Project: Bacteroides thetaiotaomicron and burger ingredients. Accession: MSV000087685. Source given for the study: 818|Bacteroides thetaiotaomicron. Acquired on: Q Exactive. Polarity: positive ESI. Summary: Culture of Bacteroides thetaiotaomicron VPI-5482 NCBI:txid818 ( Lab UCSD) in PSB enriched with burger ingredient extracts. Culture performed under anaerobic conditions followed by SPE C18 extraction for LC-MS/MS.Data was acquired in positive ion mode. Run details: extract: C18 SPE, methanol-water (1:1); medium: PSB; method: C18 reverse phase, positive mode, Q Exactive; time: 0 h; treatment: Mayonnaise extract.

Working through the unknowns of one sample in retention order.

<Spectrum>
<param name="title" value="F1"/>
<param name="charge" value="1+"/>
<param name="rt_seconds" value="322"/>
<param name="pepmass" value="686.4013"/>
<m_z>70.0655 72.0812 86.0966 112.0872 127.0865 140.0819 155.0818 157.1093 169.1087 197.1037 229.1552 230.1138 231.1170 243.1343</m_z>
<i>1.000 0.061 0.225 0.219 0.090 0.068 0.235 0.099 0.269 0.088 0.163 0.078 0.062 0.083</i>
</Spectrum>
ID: Tentative composition C33H52N9O7+. A better scan would help confirm this. Estimated probability 0.74.
Peak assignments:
70.0655 = C4H8N+
72.0812 = C4H10N+
86.0966 = C5H12N+
112.0872 = C5H10N3+
127.0865 = C6H11N2O+
140.0819 = C6H10N3O+
155.0818 = C7H11N2O2+
157.1093 = C6H13N4O+
169.1087 = C7H13N4O+
197.1037 = C8H13N4O2+
229.1552 = C11H21N2O3+
230.1138 = C9H16N3O4+
243.1343 = C11H19N2O4+
Ranked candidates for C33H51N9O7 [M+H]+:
0.30 CCC(C)C(NC(=O)C1CCCN1C(=O)C(Cc1ccccc1)NC(=O)C1CCCN1C(=O)CNC(=O)C(N)CCCNC(=N)N)C(=O)O
0.70 none of these

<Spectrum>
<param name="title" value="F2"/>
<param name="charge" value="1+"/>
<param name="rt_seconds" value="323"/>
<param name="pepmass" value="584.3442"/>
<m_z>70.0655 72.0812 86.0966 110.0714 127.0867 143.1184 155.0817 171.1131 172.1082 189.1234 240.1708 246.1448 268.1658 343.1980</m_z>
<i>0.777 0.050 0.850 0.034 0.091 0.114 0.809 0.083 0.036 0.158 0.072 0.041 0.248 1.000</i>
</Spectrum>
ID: By mass alone: 171.1131 C8H15N2O2+, 155.0817 C7H11N2O2+, 143.1184 C7H15N2O+, 127.0867 C6H11N2O+, 86.0966 C5H12N+, 72.0812 C4H10N+, 70.0655 C4H8N+. Often a marker: 86.0966 (leucine or isoleucine immonium), 70.0655 (proline immonium); isomers are possible. Ranked ion formulas (unconfirmed): C31H46N5O6+, score 0.10. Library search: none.

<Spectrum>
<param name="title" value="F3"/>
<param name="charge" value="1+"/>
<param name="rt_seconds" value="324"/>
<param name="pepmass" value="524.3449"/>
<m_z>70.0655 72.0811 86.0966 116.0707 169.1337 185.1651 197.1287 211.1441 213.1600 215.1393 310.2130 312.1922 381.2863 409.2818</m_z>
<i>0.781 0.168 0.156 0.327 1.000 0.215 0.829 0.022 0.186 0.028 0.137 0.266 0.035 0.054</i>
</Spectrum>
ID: [M+H]+ of C26H45N5O6; a weak lead is CC(C)CC(NC(=O)C(N)C(C)C)C(=O)N1CCCC1C(=O)NC(C(=O)N1CCCC1C(=O)O)C(C)C or something close to it. Class: Polypeptides. Estimated probability 0.61.
Peak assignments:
70.0655 = C4H8N+
72.0811 = C4H10N+
86.0966 = C5H12N+
116.0707 = C5H10NO2+
169.1337 = C9H17N2O+
185.1651 = C10H21N2O+
197.1287 = C10H17N2O2+
213.1600 = C11H21N2O2+
310.2130 = C16H28N3O3+
312.1922 = C15H26N3O4+
409.2818 = C21H37N4O4+
Ranked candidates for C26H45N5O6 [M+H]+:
0.61 CC(C)CC(NC(=O)C(N)C(C)C)C(=O)N1CCCC1C(=O)NC(C(=O)N1CCCC1C(=O)O)C(C)C
0.03 CCC(C)C(NC(=O)C(N)C(C)C)C(=O)N1CCCC1C(=O)NC(C(=O)N1CCCC1C(=O)O)C(C)C (in silico)
0.36 none of these
